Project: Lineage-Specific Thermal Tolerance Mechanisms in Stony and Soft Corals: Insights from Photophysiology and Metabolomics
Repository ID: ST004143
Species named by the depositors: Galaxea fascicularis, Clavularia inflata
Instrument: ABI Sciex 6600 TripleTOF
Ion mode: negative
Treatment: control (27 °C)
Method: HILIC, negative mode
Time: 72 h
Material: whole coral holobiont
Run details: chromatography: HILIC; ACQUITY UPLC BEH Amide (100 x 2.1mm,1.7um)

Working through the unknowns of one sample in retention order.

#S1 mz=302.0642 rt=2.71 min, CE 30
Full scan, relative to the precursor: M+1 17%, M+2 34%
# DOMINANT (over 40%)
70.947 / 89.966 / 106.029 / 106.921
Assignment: Composition C10H13ClN5O4-; not identified further. Another ion of the same compound would help confirm this. Much of the strong signal is not assigned to this ion.

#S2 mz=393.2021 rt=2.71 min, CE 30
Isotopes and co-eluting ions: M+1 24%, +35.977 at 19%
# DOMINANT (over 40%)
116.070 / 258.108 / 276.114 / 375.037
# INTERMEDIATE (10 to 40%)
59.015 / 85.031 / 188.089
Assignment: Ion C20H29N2O6-, likely [M-H]- of C20H30N2O6; structure open. This scan alone may not settle the call. Confidence 0.88.
Annotated peaks: 85.031 C4H5O2-; 59.015 C2H3O2-

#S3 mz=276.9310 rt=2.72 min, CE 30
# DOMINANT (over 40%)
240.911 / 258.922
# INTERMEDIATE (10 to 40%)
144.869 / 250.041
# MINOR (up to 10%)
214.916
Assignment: Losses from the precursor: H2O to 258.922, 2 H2O to 240.911. The spectrum may be mixed.

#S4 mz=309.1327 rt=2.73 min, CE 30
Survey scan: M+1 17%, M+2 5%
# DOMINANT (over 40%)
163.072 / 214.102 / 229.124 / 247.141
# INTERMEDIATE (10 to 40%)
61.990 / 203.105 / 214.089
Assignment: Ion formula probably C16H21O6-. Much of the strong signal is not assigned to this ion.

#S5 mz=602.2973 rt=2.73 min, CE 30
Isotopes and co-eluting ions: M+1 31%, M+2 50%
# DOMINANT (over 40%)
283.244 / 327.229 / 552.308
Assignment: A weak lead: LPC 22:6, C30H50NO7P, [M+Cl]-. Confidence 0.56.
Annotated peaks: 283.244 C21H31-

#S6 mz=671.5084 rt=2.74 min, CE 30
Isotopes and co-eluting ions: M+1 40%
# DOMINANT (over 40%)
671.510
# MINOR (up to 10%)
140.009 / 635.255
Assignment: Ion formula probably C37H72N2O6P-. This scan alone may not settle the call.

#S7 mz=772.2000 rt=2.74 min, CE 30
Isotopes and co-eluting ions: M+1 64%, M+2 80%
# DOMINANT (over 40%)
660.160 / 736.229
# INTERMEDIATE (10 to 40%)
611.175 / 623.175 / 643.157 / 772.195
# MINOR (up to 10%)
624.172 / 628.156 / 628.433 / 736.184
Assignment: Losses from the precursor: HCl to 736.229, C5H7NO3 to 643.157.

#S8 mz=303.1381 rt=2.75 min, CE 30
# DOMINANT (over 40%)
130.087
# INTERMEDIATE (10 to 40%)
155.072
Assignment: Ion C13H23N2O4S-, likely [M-H]- of C13H24N2O4S; structure open. This scan alone may not settle the call. Confidence 0.93. The spectrum may be mixed.
Annotated peaks: 155.072 C8H11O3-; 130.087 C6H12NO2-
Possible structures for C13H24N2O4S [M-H]- (probability): N-acetyl-methionyl-isoleucine, CCC(C)C(NC(=O)C(CCSC)NC(C)=O)C(=O)O (14%); N-acetyl-methionyl-leucine, CSCCC(NC(C)=O)C(=O)NC(CC(C)C)C(=O)O (10%); something else (76%)

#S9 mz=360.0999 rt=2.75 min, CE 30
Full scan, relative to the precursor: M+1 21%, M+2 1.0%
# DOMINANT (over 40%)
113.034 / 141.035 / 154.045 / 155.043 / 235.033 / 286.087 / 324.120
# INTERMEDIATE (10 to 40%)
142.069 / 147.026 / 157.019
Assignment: Candidate ion formulas, none certain: C17H18N3O4S-, score 0.51. If right, neutral C17H19N3O4S, [M-H]-. If C17H18N3O4S-: fragments: 154.045 C6H8N3S-, 147.026 C9H7S-, 142.069 C7H12NS-, 113.034 C4H5N2O2-.

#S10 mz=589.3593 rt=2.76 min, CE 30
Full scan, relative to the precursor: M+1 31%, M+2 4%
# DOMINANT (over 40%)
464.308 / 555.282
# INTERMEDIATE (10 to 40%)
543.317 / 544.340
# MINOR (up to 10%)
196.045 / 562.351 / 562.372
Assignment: Losses from the precursor: CH3NO to 544.340, C2H6O to 543.317.

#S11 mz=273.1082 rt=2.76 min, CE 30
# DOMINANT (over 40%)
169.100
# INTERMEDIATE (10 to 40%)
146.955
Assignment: Ion formula probably C11H17N2O6-. This scan alone may not settle the call. Much of the strong signal is not assigned to this ion.

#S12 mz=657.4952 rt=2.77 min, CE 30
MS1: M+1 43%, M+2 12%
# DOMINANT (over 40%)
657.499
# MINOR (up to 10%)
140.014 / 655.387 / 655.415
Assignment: Ion formula probably C36H70N2O6P-.

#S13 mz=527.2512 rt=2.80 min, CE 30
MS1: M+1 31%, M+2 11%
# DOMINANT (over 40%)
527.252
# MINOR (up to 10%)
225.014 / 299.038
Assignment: Ion formula probably C23H43O11S-. This scan alone may not settle the call.

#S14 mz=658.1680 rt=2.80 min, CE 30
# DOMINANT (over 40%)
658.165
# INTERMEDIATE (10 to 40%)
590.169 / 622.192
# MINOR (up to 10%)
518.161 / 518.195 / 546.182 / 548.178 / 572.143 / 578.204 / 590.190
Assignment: Losses from the precursor: HCl to 622.192. Candidate ion formulas, none certain: C32H33ClNO12-, score 0.12. The spectrum may be mixed.

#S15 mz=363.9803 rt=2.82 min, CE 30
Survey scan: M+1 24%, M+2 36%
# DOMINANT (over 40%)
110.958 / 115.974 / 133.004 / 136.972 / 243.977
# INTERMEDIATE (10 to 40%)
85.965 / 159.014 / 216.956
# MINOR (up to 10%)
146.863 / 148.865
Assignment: Likely inorganic or metal-containing ion. Confidence 0.80.

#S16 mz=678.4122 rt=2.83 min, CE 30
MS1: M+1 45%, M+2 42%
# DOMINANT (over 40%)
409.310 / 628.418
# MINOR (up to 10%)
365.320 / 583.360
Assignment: [M+Cl]- of C38H61NO7; a weak lead is CCC=CCC=CCC=CCC=CCC=CCC=CCC=CCCCCCC(=O)OCC(O)COC(OCC[N+](C)(C)C)C(=O)[O-] or something close to it. Confidence 0.66.
Annotated peaks: 583.360 C36H52ClO4- (loss of C2H9NO3); 365.320 C27H41-

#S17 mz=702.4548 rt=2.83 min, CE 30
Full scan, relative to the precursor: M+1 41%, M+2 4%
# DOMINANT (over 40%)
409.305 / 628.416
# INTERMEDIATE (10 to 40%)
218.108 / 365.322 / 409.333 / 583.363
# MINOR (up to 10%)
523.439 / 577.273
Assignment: Ion formula probably C40H64NO9-. This scan alone may not settle the call. Confidence 0.70.
Annotated peaks: 628.416 C37H58NO7- (loss of C3H6O2); 583.363 C35H51O7-; 523.439 C32H59O5-; 409.333 C25H45O4-; 365.322 C27H41-
Possible structures for C38H61NO7 [M+CH3COO]- (probability): CCC=CCC=CCC=CCC=CCC=CCC=CCC=CCCCCCC(=O)OCC(O)COC(OCC[N+](C)(C)C)C(=O)[O-] (30%); something else (70%)

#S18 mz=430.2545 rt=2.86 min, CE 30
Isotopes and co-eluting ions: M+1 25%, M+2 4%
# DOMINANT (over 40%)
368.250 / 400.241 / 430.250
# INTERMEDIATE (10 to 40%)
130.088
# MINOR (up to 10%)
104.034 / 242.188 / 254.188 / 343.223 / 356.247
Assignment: Losses from the precursor: CH2O to 400.241. By mass alone: 104.034 C3H6NO3-. Candidate ion formulas, none certain: C20H36N3O7-, score 0.24.

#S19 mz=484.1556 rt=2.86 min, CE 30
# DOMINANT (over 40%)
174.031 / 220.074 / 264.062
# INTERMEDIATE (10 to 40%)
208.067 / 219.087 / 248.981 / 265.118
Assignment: Candidate ion formulas, none certain: C18H31NO12P-, score 0.28.

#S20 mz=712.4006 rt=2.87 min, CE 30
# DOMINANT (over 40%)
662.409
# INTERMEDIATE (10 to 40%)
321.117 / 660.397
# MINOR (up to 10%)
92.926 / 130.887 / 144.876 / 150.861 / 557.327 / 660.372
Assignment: Candidate ion formulas, none certain: C40H58NO10-, score 0.13. The spectrum may be mixed.

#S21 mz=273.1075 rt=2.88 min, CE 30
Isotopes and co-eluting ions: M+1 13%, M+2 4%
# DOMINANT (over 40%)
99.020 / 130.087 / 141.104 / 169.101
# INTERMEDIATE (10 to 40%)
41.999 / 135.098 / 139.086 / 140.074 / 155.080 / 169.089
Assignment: Ion C11H17N2O6-, likely [M-H]- of C11H18N2O6; structure open. Confidence 0.78.
Annotated peaks: 141.104 C7H13N2O-; 139.086 C7H11N2O-; 130.087 C6H12NO2-; 99.020 C3H3N2O2-; 41.999 CNO-

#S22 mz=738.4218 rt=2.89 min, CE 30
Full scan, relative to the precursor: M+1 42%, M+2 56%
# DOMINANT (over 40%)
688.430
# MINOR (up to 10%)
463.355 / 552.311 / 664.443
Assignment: A weak lead: LPC 32:8, C40H66NO7P, [M+Cl]-. Confidence 0.57.

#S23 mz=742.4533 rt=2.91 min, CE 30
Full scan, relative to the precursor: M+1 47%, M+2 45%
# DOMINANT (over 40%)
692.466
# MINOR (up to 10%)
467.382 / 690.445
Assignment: Ion formula probably C40H70ClNO7P-.

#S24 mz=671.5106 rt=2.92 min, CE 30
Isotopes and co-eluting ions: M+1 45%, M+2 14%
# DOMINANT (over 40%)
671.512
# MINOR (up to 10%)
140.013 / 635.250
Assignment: Ion formula probably C37H72N2O6P-. This scan alone may not settle the call.

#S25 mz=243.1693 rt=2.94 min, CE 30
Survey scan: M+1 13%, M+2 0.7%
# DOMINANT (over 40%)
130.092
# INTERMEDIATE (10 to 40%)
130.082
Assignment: Composition C12H23N2O3-; not identified further. This scan alone may not settle the call. Much of the strong signal is not assigned to this ion.

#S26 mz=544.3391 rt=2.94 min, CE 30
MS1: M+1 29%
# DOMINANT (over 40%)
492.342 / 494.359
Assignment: Candidate ion formulas, none certain: C29H51ClNO6-, score 0.10; C32H50NO4S-, score 0.10.

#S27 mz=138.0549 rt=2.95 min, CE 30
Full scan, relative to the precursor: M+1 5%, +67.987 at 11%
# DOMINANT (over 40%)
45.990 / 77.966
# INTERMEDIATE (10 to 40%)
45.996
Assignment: Ion formula probably C7H8NO2-. Much of the strong signal is not assigned to this ion.

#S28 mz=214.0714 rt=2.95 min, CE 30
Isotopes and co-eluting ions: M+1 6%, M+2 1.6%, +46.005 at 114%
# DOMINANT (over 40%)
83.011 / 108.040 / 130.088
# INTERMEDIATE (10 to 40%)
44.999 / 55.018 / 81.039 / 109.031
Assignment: Ion formula probably C9H12NO5-. Another ion of the same compound would help confirm this. Much of the strong signal is not assigned to this ion.

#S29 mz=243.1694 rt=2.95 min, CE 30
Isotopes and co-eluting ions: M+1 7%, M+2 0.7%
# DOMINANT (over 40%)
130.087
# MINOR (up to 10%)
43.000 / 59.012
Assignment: Ion formula probably C12H23N2O3-. Confidence 0.51.
Annotated peaks: 130.087 C6H12NO2-; 59.012 C2H3O2-
Possible structures for C12H24N2O3 [M-H]- (probability): N-(6-aminohexanoyl)-6-aminohexanoic acid, NCCCCCC(=O)NCCCCCC(=O)O (10%); something else (90%)

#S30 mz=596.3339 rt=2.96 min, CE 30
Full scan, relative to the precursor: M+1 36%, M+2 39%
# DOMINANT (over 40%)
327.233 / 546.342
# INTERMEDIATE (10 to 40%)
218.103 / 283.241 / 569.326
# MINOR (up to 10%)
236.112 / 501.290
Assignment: [M+Cl]- of C32H51NO7; a weak lead is LDGCC 22:6, CCC=CCC=CCC=CCC=CCC=CCC=CCCC(=O)OCC(O)COC(OCC[N+](C)(C)C)C(=O)[O-] or something close to it. Confidence 0.52.
Annotated peaks: 569.326 C31H50ClO7- (loss of HCN); 546.342 C31H48NO7- (loss of CH3Cl); 327.233 C22H31O2-; 283.241 C21H31-; 218.103 C9H16NO5-

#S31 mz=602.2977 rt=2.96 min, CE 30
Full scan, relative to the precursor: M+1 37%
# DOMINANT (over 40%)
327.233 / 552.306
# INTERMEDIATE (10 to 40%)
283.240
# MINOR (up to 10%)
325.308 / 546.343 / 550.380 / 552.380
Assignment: A weak lead: LPC 22:6, C30H50NO7P, [M+Cl]-. Confidence 0.67.
Annotated peaks: 283.240 C21H31-

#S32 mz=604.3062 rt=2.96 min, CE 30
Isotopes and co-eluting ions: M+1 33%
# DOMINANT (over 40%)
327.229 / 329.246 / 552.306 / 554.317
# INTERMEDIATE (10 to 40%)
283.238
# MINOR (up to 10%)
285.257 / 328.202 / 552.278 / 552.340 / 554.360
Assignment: Ion formula probably C30H50ClNO7P-. What was isolated is the M+2 isotope of that ion. Confidence 0.87.

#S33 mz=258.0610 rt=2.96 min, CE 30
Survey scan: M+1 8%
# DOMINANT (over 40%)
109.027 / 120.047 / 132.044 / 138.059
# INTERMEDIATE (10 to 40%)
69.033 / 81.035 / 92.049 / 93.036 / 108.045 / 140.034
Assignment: Ion C10H12NO7-, likely [M-H]- of C10H13NO7; structure open. This scan alone may not settle the call. Confidence 0.89.
Annotated peaks: 140.034 C6H6NO3-; 132.044 C8H6NO-; 120.047 C7H6NO-; 108.045 C6H6NO-; 93.036 C6H5O-; 92.049 C6H6N-; 81.035 C5H5O-; 69.033 C4H5O-

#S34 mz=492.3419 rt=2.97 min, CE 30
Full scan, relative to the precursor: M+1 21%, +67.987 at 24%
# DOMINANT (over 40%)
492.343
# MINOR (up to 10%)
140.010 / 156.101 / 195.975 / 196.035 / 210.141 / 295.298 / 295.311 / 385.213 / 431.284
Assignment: Ion formula probably C25H51NO6P-. Confidence 0.53.
Annotated peaks: 492.343 C25H51NO6P- precursor; 295.298 C20H39O-; 140.010 C2H7NO4P-
